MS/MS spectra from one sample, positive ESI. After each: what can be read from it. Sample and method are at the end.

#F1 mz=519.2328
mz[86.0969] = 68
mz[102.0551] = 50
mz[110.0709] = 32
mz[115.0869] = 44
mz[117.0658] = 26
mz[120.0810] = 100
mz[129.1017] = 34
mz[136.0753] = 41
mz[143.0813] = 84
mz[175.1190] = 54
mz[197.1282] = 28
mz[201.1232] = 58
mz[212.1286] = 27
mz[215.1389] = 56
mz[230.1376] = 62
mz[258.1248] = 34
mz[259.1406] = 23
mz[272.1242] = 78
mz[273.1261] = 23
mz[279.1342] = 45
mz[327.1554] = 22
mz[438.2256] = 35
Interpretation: Low-mass fragments fit 143.0813 C6H11N2O2+, 117.0658 C4H9N2O2+, 115.0869 C5H11N2O+, 110.0709 C5H8N3+, 102.0551 C4H8NO2+, 86.0969 C5H12N+. Possible markers: 110.0709 (histidine immonium), 86.0969 (leucine or isoleucine immonium). Ranked ion formulas (unconfirmed): C20H36N6O8P+ (100% of fragment height). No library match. Observed at 188 s.

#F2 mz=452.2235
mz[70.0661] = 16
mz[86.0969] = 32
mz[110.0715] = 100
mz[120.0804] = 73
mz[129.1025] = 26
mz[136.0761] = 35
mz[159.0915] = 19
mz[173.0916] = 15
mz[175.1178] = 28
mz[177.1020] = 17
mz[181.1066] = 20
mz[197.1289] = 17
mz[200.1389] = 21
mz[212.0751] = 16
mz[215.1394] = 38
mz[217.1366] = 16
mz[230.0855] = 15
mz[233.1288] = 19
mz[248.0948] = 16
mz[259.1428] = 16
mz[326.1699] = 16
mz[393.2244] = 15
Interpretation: Low-mass fragments fit 173.0916 C7H13N2O3+, 159.0915 C10H11N2+, 136.0761 C8H10NO+, 110.0715 C5H8N3+, 86.0969 C5H12N+. Possible markers: 159.0915 (tryptophan immonium), 136.0761 (tyrosine immonium), 110.0715 (histidine immonium). No confident formula. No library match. Observed at 189 s.

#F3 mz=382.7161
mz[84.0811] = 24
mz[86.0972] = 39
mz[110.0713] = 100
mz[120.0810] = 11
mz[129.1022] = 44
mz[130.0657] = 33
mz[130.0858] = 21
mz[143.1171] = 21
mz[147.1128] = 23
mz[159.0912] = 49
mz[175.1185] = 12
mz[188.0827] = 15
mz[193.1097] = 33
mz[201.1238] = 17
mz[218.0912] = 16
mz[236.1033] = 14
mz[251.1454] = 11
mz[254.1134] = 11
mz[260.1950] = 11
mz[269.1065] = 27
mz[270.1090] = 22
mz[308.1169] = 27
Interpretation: Low-mass fragments fit 159.0912 C10H11N2+, 147.1128 C6H15N2O2+, 130.0657 C9H8N+, 110.0713 C5H8N3+, 84.0811 C5H10N+. Possible markers: 159.0912 (tryptophan immonium), 130.0657 (indole methylene), 110.0713 (histidine immonium). No confident formula. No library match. Observed at 189 s.

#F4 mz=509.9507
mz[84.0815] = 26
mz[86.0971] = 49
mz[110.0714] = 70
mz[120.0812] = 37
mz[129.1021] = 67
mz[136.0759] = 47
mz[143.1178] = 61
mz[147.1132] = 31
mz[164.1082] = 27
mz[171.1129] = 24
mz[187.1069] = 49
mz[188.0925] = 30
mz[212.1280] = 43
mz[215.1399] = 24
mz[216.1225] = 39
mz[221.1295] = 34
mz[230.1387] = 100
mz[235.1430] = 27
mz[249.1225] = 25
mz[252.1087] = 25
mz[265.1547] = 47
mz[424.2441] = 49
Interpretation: Low-mass fragments fit 171.1129 C8H15N2O2+, 147.1132 C6H15N2O2+, 143.1178 C7H15N2O+, 136.0759 C8H10NO+, 110.0714 C5H8N3+. Possible markers: 136.0759 (tyrosine immonium), 110.0714 (histidine immonium). No confident formula. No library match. Observed at 189 s.

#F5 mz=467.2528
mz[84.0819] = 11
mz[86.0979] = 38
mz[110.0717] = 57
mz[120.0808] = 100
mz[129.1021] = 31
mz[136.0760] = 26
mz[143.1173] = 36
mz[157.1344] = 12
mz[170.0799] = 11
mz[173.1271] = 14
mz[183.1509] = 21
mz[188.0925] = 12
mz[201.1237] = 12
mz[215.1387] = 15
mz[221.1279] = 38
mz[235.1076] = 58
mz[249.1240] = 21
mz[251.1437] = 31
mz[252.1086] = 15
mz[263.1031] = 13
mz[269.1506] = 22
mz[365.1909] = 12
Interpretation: Low-mass fragments fit 136.0760 C8H10NO+. Possible markers: 136.0760 (tyrosine immonium). No confident formula. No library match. Observed at 191 s.

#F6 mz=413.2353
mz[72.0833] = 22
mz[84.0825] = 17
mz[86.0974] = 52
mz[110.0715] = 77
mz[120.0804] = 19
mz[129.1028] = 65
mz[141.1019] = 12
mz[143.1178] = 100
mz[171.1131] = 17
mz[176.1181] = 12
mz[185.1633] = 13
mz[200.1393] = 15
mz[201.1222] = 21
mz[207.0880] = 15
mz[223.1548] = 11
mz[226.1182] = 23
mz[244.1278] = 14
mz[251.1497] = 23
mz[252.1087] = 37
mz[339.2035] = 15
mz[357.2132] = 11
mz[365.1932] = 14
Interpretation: Low-mass fragments fit 171.1131 C8H15N2O2+, 143.1178 C7H15N2O+, 141.1019 C7H13N2O+. No confident formula. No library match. Observed at 192 s.

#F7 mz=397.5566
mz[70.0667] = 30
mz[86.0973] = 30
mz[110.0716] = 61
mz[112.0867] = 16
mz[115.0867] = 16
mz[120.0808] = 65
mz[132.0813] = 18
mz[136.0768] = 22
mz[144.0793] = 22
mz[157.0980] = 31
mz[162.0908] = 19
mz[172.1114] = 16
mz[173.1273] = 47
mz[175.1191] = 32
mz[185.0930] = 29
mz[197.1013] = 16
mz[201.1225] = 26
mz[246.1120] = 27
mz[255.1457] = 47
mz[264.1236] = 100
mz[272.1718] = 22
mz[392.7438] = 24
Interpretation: Low-mass fragments fit 172.1114 C12H14N+, 132.0813 C9H10N+, 115.0867 C5H11N2O+, 112.0867 C5H10N3+. No confident formula. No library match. Observed at 194 s.

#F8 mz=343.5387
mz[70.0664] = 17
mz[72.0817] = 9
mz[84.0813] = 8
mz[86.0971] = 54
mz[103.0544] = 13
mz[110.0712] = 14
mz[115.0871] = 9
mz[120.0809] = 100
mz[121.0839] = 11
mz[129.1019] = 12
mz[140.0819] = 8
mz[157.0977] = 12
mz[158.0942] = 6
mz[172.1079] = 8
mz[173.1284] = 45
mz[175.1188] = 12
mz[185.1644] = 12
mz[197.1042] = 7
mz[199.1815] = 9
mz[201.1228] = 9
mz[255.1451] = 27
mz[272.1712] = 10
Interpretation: Low-mass fragments fit 140.0819 C6H10N3O+, 115.0871 C5H11N2O+, 110.0712 C5H8N3+, 103.0544 C8H7+, 84.0813 C5H10N+. No confident formula. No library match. Observed at 195 s.

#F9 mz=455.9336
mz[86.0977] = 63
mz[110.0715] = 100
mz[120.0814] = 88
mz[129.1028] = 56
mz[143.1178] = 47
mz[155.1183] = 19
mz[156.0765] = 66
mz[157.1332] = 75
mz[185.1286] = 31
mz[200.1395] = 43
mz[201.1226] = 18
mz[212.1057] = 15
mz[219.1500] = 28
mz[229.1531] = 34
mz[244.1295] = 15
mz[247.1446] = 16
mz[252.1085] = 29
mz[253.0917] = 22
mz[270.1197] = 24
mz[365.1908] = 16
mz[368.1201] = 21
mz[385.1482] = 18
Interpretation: Low-mass fragments fit 157.1332 C8H17N2O+, 156.0765 C6H10N3O2+, 155.1183 C8H15N2O+, 143.1178 C7H15N2O+. No confident formula. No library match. Observed at 196 s.

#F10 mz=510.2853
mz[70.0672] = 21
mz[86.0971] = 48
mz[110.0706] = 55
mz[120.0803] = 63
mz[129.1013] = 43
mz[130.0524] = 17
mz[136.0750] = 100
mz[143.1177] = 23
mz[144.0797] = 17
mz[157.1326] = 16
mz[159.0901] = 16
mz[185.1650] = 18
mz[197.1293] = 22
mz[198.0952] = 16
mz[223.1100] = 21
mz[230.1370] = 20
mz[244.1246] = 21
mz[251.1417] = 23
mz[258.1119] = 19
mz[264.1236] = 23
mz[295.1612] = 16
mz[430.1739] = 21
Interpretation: Low-mass fragments fit 143.1177 C7H15N2O+, 110.0706 C5H8N3+. Possible markers: 110.0706 (histidine immonium). No confident formula. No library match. Observed at 196 s.

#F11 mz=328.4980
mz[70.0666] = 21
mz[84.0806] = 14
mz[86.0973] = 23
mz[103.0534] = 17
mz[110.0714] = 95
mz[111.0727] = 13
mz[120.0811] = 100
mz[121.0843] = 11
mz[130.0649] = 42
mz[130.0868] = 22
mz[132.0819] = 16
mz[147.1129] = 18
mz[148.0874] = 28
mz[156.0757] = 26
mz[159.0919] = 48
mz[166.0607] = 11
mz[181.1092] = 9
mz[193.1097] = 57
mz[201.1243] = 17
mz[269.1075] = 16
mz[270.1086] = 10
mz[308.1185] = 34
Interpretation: Low-mass fragments fit 110.0714 C5H8N3+, 84.0806 C5H10N+. Possible markers: 110.0714 (histidine immonium). No confident formula. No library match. Observed at 197 s.

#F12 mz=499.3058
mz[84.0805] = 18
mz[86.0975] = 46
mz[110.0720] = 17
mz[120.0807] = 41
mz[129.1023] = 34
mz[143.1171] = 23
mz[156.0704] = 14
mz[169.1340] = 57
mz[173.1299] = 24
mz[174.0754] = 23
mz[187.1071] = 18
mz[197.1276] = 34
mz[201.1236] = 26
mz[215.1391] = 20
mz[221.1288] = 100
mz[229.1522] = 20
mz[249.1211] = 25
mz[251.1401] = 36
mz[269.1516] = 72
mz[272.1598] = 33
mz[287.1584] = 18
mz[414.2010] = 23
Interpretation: Low-mass fragments fit 169.1340 C9H17N2O+, 84.0805 C5H10N+. Possible markers: 84.0805 (lysine or pipecolate immonium). No confident formula. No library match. Observed at 198 s.

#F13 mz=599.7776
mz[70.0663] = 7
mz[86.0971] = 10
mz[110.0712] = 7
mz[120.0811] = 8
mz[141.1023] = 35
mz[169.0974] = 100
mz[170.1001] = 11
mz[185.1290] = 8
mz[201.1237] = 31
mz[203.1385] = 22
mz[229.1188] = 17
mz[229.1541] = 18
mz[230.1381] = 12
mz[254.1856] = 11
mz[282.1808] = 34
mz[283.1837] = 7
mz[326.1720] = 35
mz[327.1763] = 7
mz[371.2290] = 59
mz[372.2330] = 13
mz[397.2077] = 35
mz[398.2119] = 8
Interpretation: Low-mass fragments fit 169.0974 C8H13N2O2+, 141.1023 C7H13N2O+, 110.0712 C5H8N3+. No confident formula. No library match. Observed at 199 s.

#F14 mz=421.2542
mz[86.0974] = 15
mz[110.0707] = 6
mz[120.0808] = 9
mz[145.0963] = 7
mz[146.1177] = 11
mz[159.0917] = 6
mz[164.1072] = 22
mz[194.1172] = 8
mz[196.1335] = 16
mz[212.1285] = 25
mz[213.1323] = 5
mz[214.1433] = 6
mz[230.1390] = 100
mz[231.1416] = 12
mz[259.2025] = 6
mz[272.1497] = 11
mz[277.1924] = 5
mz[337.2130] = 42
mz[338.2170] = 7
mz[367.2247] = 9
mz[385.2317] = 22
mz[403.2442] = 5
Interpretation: Tentative composition C19H37N2O8+. Confidence 0.56. Observed at 200 s.
Ranked candidates for C19H36N2O8 [M+H]+: COC(=O)C(CC(C)C)NC(=O)C(CC(C)C)NCC(=O)C(O)C(O)C(O)CO (in silico): 0.15; none of these: 0.85
Annotated peaks: m/z 403.2442 C19H35N2O7+ loss of H2O; m/z 385.2317 C19H33N2O6+ loss of 2 H2O; m/z 337.2130 C18H29N2O4+ loss of CH8O4; m/z 272.1497 C13H22NO5+; m/z 259.2025 C13H27N2O3+; m/z 230.1390 C11H20NO4+; m/z 214.1433 C11H20NO3+; m/z 212.1285 C11H18NO3+; m/z 196.1335 C11H18NO2+; m/z 194.1172 C11H16NO2+; m/z 164.1072 C10H14NO+; m/z 159.0917 C10H11N2+; m/z 146.1177 C7H16NO2+; m/z 145.0963 C6H13N2O2+

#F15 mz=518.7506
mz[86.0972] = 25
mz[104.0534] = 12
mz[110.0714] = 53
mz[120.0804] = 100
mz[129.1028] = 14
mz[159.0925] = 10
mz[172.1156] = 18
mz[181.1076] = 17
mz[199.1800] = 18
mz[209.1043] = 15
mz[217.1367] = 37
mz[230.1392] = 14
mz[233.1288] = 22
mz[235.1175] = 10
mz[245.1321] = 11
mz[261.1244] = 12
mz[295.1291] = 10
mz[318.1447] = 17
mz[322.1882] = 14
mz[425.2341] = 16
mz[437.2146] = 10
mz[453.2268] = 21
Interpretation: Low-mass fragments fit 110.0714 C5H8N3+. Possible markers: 110.0714 (histidine immonium). No confident formula. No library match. Observed at 202 s.

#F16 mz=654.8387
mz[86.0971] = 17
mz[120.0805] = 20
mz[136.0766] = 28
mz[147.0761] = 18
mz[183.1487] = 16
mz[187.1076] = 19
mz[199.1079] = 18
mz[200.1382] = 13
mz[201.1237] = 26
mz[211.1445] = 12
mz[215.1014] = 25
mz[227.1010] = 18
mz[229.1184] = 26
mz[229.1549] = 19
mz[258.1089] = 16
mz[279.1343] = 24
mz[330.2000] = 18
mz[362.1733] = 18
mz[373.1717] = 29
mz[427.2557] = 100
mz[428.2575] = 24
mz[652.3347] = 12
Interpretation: Low-mass fragments fit 147.0761 C5H11N2O3+. No confident formula. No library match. Observed at 202 s.

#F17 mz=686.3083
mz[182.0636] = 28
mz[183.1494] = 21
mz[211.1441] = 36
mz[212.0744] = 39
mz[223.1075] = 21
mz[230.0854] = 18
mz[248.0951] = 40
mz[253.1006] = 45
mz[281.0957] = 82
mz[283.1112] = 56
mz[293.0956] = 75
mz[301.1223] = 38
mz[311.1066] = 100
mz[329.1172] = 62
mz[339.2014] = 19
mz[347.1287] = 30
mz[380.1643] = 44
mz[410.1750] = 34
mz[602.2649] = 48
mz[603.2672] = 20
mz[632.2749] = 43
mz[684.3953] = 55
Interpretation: Precursor loses 3 H2O to 632.2749. No confident formula. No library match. Observed at 203 s.

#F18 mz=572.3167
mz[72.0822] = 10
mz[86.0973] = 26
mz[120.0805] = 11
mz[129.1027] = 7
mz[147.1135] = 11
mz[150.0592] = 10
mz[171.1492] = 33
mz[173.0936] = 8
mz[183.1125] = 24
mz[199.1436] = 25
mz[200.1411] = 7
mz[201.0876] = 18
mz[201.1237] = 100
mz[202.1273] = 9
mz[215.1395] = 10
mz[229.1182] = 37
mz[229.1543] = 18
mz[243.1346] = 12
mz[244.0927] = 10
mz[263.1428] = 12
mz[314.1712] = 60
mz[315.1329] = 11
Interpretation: Low-mass fragments fit 171.1492 C9H19N2O+. No confident formula. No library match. Observed at 203 s.

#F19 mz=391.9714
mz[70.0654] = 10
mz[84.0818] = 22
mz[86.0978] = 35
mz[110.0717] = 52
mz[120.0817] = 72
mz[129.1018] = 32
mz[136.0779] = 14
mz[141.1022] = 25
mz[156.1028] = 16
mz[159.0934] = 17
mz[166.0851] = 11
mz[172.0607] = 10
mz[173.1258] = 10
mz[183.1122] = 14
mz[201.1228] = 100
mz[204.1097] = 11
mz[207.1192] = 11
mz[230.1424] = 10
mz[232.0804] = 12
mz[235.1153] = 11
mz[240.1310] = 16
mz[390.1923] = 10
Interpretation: Low-mass fragments fit 141.1022 C7H13N2O+, 70.0654 C4H8N+. No confident formula. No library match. Observed at 204 s.

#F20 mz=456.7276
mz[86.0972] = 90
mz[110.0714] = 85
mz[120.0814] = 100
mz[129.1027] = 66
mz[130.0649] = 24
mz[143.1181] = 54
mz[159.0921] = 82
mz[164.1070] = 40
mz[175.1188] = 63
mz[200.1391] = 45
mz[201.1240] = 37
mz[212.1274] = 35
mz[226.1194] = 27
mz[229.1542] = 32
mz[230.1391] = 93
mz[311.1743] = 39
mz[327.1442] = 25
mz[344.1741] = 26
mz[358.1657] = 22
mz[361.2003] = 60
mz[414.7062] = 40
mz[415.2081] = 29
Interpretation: Low-mass fragments fit 164.1070 C10H14NO+, 159.0921 C10H11N2+, 143.1181 C7H15N2O+, 130.0649 C9H8N+, 110.0714 C5H8N3+. Possible markers: 159.0921 (tryptophan immonium), 130.0649 (indole methylene), 110.0714 (histidine immonium). No confident formula. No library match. Observed at 205 s.

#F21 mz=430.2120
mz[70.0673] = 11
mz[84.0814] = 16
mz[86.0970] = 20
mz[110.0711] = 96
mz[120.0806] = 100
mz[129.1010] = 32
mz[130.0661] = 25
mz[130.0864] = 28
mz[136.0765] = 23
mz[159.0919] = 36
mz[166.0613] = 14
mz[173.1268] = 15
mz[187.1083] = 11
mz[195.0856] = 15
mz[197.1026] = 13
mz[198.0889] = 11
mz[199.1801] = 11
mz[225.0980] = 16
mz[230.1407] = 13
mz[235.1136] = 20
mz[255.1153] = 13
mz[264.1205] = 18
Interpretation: Low-mass fragments fit 159.0919 C10H11N2+, 130.0864 C6H12NO2+, 110.0711 C5H8N3+, 86.0970 C5H12N+, 84.0814 C5H10N+. Possible markers: 159.0919 (tryptophan immonium), 110.0711 (histidine immonium), 86.0970 (leucine or isoleucine immonium). No confident formula. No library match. Observed at 207 s.

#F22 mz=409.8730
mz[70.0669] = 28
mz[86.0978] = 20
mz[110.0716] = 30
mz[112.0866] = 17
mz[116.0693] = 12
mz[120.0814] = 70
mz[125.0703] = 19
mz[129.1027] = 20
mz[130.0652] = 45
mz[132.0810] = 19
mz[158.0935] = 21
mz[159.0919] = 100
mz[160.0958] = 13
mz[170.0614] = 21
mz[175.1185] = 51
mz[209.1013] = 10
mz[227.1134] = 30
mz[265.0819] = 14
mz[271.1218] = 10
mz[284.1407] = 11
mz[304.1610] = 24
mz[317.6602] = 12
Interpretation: Low-mass fragments fit 159.0919 C10H11N2+, 132.0810 C9H10N+, 130.0652 C9H8N+, 112.0866 C5H10N3+. Possible markers: 159.0919 (tryptophan immonium), 130.0652 (indole methylene). No confident formula. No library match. Observed at 208 s.

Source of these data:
Organism: Mus musculus
MS platform: impact
Study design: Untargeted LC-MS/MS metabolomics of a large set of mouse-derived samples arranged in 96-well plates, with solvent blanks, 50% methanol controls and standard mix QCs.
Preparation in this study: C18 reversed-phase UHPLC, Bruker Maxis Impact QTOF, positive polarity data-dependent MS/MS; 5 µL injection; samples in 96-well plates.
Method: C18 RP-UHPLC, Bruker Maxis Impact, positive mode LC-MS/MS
